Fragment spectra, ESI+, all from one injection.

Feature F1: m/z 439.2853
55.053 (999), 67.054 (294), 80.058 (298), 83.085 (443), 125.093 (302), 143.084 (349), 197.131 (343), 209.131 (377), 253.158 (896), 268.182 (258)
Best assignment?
Low-mass fragments fit 143.084 C11H11+, 83.085 C6H11+, 67.054 C5H7+, 55.053 C4H7+. Tentative formulas, best first: C26H40NaO4+ (87% of fragment height). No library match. RT 449 s.

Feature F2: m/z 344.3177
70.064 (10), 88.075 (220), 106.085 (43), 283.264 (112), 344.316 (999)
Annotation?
Low-mass fragments fit 106.085 C4H12NO2+, 88.075 C4H10NO+. No formula scored well. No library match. RT 449 s.

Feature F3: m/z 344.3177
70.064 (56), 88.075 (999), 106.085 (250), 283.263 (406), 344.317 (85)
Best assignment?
[M+H]+ of C20H41NO3; a weak lead is N,N-bis(2-hydroxyethyl)hexadecanamide, CCCCCCCCCCCCCCCC(=O)N(CCO)CCO or something close to it. RT 449 s.
Candidates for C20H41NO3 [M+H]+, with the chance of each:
  N,N-bis(2-hydroxyethyl)hexadecanamide, CCCCCCCCCCCCCCCC(=O)N(CCO)CCO: 0.66
  2-(2-hydroxyethylamino)ethyl hexadecanoate, CCCCCCCCCCCCCCCC(=O)OCCNCCO (in silico): 0.04
  none of these: 0.30
Annotated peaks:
  m/z 344.317 precursor
  m/z 106.085 C4H12NO2+
  m/z 88.075 C4H10NO+
  m/z 70.064 C4H8N+

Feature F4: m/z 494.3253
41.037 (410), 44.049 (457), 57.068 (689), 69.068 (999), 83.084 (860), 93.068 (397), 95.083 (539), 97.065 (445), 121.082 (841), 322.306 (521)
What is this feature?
Low-mass fragments fit 97.065 C6H9O+, 93.068 C7H9+, 83.084 C6H11+, 44.049 C2H6N+. No formula scored well. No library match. RT 450 s.

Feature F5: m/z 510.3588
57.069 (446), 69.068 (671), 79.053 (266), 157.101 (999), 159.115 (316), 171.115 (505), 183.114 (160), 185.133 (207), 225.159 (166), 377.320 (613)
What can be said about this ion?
Low-mass fragments fit 171.115 C13H15+, 159.115 C12H15+, 157.101 C12H13+, 79.053 C6H7+, 57.069 C4H9+. No formula scored well. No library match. RT 452 s.

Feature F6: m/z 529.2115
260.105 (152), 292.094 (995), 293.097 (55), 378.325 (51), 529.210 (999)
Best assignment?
[M+Na]+ of C32H30N2O4; best candidate, uncertain: Asperphenamate, O=C(NC(COC(=O)C(Cc1ccccc1)NC(=O)c1ccccc1)Cc1ccccc1)c1ccccc1. RT 453 s.
Candidates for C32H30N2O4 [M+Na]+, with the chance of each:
  Asperphenamate, O=C(NC(COC(=O)C(Cc1ccccc1)NC(=O)c1ccccc1)Cc1ccccc1)c1ccccc1: 0.65
  Aurantiamide benzoate, O=C(NC(Cc1ccccc1)C(=O)NC(COC(=O)c1ccccc1)Cc1ccccc1)c1ccccc1: 0.04
  none of these: 0.31
Annotated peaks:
  m/z 529.210 precursor
  m/z 260.105 C18H14NO+

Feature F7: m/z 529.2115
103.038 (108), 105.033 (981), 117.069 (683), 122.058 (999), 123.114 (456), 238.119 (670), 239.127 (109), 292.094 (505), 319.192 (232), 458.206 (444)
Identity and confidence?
C32H30N2O4, seen as [M+Na]+; assigned to Asperphenamate, O=C(NC(COC(=O)C(Cc1ccccc1)NC(=O)c1ccccc1)Cc1ccccc1)c1ccccc1. RT 453 s.
Candidates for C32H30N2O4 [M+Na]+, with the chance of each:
  Asperphenamate, O=C(NC(COC(=O)C(Cc1ccccc1)NC(=O)c1ccccc1)Cc1ccccc1)c1ccccc1: 0.93
  none of these: 0.07
Annotated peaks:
  m/z 319.192 C22H25NO+•
  m/z 239.127 C13H19O4+
  m/z 238.119 C14H17NNaO+
  m/z 117.069 C9H9+
  m/z 105.033 C7H5O+ benzoyl
  m/z 103.038 C4H7O3+

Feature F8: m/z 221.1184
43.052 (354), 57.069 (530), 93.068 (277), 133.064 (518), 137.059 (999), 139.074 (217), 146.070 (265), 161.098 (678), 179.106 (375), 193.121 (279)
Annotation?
C13H17O3+; most likely C13H16O3 as [M+H]+. No structure assigned. RT 453 s.
Annotated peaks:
  m/z 193.121 C12H17O2+ (CO lost)
  m/z 179.106 C11H15O2+ (C2H2O lost)
  m/z 139.074 C8H11O2+ (C5H6O lost)
  m/z 137.059 C8H9O2+ (C5H8O lost)
  m/z 133.064 C9H9O+ (C4H8O2 lost)
  m/z 93.068 C7H9+ (C6H8O3 lost)
  m/z 57.069 C4H9+ (C9H8O3 lost)

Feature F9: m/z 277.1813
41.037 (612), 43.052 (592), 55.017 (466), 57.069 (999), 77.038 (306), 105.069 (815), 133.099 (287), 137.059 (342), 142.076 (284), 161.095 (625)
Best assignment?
Ion formula probably C17H25O3+. RT 454 s.
Annotated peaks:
  m/z 161.095 C11H13O+ (C6H12O2 lost)
  m/z 142.076 C11H10+•
  m/z 137.059 C8H9O2+ (C9H16O lost)
  m/z 105.069 C8H9+ (C9H16O3 lost)
  m/z 77.038 C6H5+
  m/z 57.069 C4H9+
  m/z 55.017 C3H3O+
  m/z 41.037 C3H5+

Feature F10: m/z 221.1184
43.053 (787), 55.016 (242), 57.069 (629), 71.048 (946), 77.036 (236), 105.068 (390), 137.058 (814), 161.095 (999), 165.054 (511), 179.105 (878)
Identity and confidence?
C13H17O3+; most likely C13H16O3 as [M+H]+. No structure assigned. RT 455 s.
Annotated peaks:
  m/z 179.105 C11H15O2+ (C2H2O lost)
  m/z 165.054 C9H9O3+ (C4H8 lost)
  m/z 161.095 C11H13O+ (C2H4O2 lost)
  m/z 137.058 C8H9O2+ (C5H8O lost)
  m/z 71.048 C4H7O+ (C9H10O2 lost)
  m/z 57.069 C4H9+ (C9H8O3 lost)

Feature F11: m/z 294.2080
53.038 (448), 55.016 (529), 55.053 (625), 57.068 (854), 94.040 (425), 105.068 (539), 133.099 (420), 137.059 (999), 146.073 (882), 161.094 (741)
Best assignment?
C17H28NO3+; most likely C17H27NO3 as [M+H]+. No structure assigned. RT 457 s.
Annotated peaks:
  m/z 161.094 C11H13O+ (C6H15NO2 lost)
  m/z 137.059 C8H9O2+ (C9H19NO lost)
  m/z 105.068 C8H9+ (C9H19NO3 lost)
  m/z 94.040 C6H6O+•
  m/z 55.053 C4H7+
  m/z 53.038 C4H5+

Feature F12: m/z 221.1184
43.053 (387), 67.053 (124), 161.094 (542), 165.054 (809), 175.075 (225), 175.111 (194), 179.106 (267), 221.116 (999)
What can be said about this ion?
C13H17O3+; most likely C13H16O3 as [M+H]+. No structure assigned. RT 457 s.
Candidates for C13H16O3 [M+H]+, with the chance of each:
  CC(=O)C=CC12OC1(C)C=CC(=O)C2(C)C: 0.14
  7-tert-butyl-1-oxaspiro[4.5]deca-6,9-diene-2,8-dione, CC(C)(C)C1=CC2(C=CC1=O)CCC(=O)O2: 0.05
  none of these: 0.81
Annotated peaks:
  m/z 221.116 precursor
  m/z 179.106 C11H15O2+ (C2H2O lost)
  m/z 175.111 C12H15O+ (CH2O2 lost)
  m/z 175.075 C11H11O2+ (C2H6O lost)
  m/z 165.054 C9H9O3+ (C4H8 lost)
  m/z 67.053 C5H7+ (C8H10O3 lost)
  m/z 43.053 C3H7+ (C10H10O3 lost)

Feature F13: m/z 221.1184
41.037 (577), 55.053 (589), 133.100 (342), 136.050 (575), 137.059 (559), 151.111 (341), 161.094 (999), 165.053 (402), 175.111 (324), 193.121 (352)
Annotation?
C13H17O3+; most likely C13H16O3 as [M+H]+. No structure assigned. RT 457 s.
Candidates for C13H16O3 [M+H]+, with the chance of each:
  2-methoxy-5-methyl-6-all-trans-polyprenylbenzoquinone, COC1=CC(=O)C(C)=C(CC=C(C)C)C1=O: 0.13
  COC1=C(C)C(=O)C(CC=C(C)C)=CC1=O: 0.07
  none of these: 0.80
Annotated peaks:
  m/z 193.121 C12H17O2+ (CO lost)
  m/z 175.111 C12H15O+ (CH2O2 lost)
  m/z 165.053 C9H9O3+ (C4H8 lost)
  m/z 161.094 C11H13O+ (C2H4O2 lost)
  m/z 151.111 C10H15O+ (C3H2O2 lost)
  m/z 137.059 C8H9O2+ (C5H8O lost)
  m/z 136.050 C8H8O2+•
  m/z 133.100 C10H13+ (C3H4O3 lost)
  m/z 55.053 C4H7+ (C9H10O3 lost)

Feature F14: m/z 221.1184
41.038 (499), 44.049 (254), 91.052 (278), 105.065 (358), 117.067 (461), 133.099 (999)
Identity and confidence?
Ion formula C13H17O3+; adduct and structure open. This scan alone may not settle the call. Much of the strong signal is not assigned to this ion. RT 457 s.

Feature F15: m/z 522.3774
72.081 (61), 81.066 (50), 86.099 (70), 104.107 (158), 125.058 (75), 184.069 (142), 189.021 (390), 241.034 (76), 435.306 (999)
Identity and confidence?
Low-mass fragments fit 104.107 C5H14NO+, 72.081 C4H10N+. No formula scored well. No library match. RT 458 s.

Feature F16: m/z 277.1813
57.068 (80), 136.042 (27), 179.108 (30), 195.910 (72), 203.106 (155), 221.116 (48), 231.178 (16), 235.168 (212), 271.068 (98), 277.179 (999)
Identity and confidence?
Ion formula probably C17H25O3+. RT 459 s.
Candidates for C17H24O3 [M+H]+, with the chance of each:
  3,5-Di-tert-butyl-4-hydroxycinnamic acid, (E)-, CC(C)(C)c1cc(C=CC(=O)O)cc(C(C)(C)C)c1O: 0.14
  (3,6-ditert-butyl-2-formylphenyl) acetate, CC(=O)Oc1c(C(C)(C)C)ccc(C(C)(C)C)c1C=O: 0.05
  C=C(C)Cc1c(O)cc(C(C)(C)C)c(OC(C)=O)c1C: 0.03
  none of these: 0.78
Annotated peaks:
  m/z 277.179 precursor
  m/z 235.168 C15H23O2+ (C2H2O lost)
  m/z 221.116 C13H17O3+ (C4H8 lost)
  m/z 203.106 C13H15O2+ (C4H10O lost)
  m/z 57.068 C4H9+

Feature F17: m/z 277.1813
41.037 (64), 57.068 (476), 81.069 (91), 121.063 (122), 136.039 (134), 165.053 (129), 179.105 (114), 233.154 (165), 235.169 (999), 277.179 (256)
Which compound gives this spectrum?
C17H25O3+; most likely C17H24O3 as [M+H]+. No structure assigned. RT 460 s.
Candidates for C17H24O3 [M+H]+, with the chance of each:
  (2,6-ditert-butyl-4-formylphenyl) acetate, CC(=O)Oc1c(C(C)(C)C)cc(C=O)cc1C(C)(C)C: 0.38
  (2,4-ditert-butyl-6-formylphenyl) acetate, CC(=O)Oc1c(C=O)cc(C(C)(C)C)cc1C(C)(C)C: 0.05
  (3,6-ditert-butyl-2-formylphenyl) acetate, CC(=O)Oc1c(C(C)(C)C)ccc(C(C)(C)C)c1C=O: 0.03
  CC(=O)OC=C1C=C(C(C)(C)C)C(=O)C(C(C)(C)C)=C1: 0.03
  none of these: 0.51
Annotated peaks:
  m/z 277.179 precursor
  m/z 235.169 C15H23O2+ (C2H2O lost)
  m/z 179.105 C11H15O2+ (C6H10O lost)
  m/z 165.053 C9H9O3+ (C8H16 lost)
  m/z 121.063 C8H9O+ (C9H16O2 lost)
  m/z 81.069 C6H9+ (C11H16O3 lost)
  m/z 41.037 C3H5+

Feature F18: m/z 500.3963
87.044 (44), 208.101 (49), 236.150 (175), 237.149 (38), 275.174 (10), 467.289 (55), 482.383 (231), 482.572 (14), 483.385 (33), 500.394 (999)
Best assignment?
Ion formula probably C28H54NO6+. RT 461 s.
Annotated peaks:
  m/z 500.394 precursor
  m/z 482.383 C28H52NO5+ (H2O lost)
  m/z 237.149 C17H19N+•
  m/z 87.044 C4H7O2+

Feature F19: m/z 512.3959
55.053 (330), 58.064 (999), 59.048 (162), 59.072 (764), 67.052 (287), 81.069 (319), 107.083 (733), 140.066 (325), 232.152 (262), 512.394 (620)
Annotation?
Low-mass fragments fit 81.069 C6H9+, 59.048 C3H7O+, 58.064 C3H8N+, 55.053 C4H7+. No formula scored well. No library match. RT 463 s.

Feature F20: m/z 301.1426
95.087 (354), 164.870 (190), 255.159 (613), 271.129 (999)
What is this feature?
Ion formula probably C16H22NaO4+. RT 464 s.

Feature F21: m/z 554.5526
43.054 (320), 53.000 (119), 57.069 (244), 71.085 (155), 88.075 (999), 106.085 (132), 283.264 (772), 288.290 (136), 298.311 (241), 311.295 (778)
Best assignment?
Ion formula C35H72NO3+; adduct and structure open. RT 464 s.

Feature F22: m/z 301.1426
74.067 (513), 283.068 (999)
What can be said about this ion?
Ion formula C16H22NaO4+; adduct and structure open. This scan alone may not settle the call. RT 466 s.

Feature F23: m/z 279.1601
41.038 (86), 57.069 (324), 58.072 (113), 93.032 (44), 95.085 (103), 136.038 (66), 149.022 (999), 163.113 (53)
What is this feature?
Likely Dibutyl phthalate, CCCCOC(=O)c1ccccc1C(=O)OCCCC or a close isomer (C16H22O4, [M+H]+). RT 467 s.
Candidates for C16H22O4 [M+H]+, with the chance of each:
  Dibutyl phthalate, CCCCOC(=O)c1ccccc1C(=O)OCCCC: 0.79
  Diisobutyl phthalate, CC(C)COC(=O)c1ccccc1C(=O)OCC(C)C: 0.05
  none of these: 0.16
Annotated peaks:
  m/z 149.022 C8H5O3+ (C8H18O lost)
  m/z 95.085 C7H11+ (C9H12O4 lost)
  m/z 57.069 C4H9+
  m/z 41.038 C3H5+

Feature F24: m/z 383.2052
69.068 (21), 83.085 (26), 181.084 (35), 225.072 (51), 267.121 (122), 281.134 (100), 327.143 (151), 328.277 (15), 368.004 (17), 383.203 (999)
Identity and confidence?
Ion formula probably C18H32NaO7+. This scan alone may not settle the call. RT 467 s.

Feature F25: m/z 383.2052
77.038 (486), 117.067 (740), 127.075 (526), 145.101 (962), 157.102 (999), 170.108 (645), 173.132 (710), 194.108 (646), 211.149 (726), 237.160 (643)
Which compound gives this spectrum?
Ion formula probably C24H31O2S+. RT 469 s.
Candidates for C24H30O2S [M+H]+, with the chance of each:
  CC12CCC3C(CC=C4CC(O)CCC43C)C1CC(=Cc1cccs1)C2=O: 0.48
  none of these: 0.52
Annotated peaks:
  m/z 194.108 C15H14+•
  m/z 173.132 C13H17+
  m/z 170.108 C13H14+•
  m/z 145.101 C11H13+
  m/z 127.075 C7H11O2+
  m/z 77.038 C6H5+

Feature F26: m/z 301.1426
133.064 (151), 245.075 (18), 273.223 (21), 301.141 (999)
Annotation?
Ion formula probably C16H22NaO4+. RT 470 s.
Annotated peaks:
  m/z 301.141 precursor
  m/z 133.064 C9H9O+ (C7H13NaO3 lost)

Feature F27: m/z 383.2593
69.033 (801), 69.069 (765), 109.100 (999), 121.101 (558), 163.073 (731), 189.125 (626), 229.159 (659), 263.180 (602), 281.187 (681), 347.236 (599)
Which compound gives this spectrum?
Ion formula C25H35O3+; adduct and structure open. This scan alone may not settle the call. RT 471 s.
Candidates, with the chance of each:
  Ophiobolin A, CC(C)=CC1CC(C)C2(CCC3(C)CC4C(C(=O)CC4(C)O)C(C=O)=CCC32)O1 as [M+H-H2O]+: 0.15
  Anhydroophiobolin A, CC(C)=CC1CC(C)C2(CCC3(C)CC4C(C)=CC(=O)C4C(C=O)=CCC32)O1 as [M+H]+: 0.03
  none of these: 0.82
Annotated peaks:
  m/z 347.236 C25H31O+ (2 H2O lost)
  m/z 281.187 C20H25O+ (C5H10O2 lost)
  m/z 163.073 C10H11O2+
  m/z 121.101 C9H13+
  m/z 109.100 C8H13+
  m/z 69.069 C5H9+
  m/z 69.033 C4H5O+

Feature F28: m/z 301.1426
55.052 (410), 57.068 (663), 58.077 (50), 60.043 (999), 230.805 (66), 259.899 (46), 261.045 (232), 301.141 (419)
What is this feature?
Ion formula C16H22NaO4+; adduct and structure open. This scan alone may not settle the call. Much of the strong signal is not assigned to this ion. RT 474 s.

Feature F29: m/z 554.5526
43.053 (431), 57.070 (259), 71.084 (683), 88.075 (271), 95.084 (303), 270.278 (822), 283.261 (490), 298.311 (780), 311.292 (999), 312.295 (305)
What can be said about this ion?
Ion formula C35H72NO3+; adduct and structure open. This scan alone may not settle the call. RT 475 s.
Annotated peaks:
  m/z 311.292 C20H39O2+
  m/z 283.261 C18H35O2+
  m/z 270.278 C17H36NO+
  m/z 95.084 C7H11+
  m/z 71.084 C5H11+
  m/z 57.070 C4H9+
  m/z 43.053 C3H7+

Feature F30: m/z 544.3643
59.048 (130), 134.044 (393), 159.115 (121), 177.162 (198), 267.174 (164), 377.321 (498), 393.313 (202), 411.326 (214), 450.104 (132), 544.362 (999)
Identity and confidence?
Ion formula probably C32H50NO6+. This scan alone may not settle the call. RT 485 s.
Annotated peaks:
  m/z 544.362 precursor
  m/z 393.313 C28H41O+ (C4H9NO5 lost)
  m/z 267.174 C19H23O+
  m/z 177.162 C13H21+
  m/z 159.115 C12H15+
  m/z 134.044 C4H8NO4+
  m/z 59.048 C3H7O+

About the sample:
Sample origin: Aspergillus parvulus
MS platform: 6545 Q-TOF LC/MS
Run details: medium: malt extract autolysate agar (Oxoid); strain: IBT 22039; setting: agar plate screening
Study: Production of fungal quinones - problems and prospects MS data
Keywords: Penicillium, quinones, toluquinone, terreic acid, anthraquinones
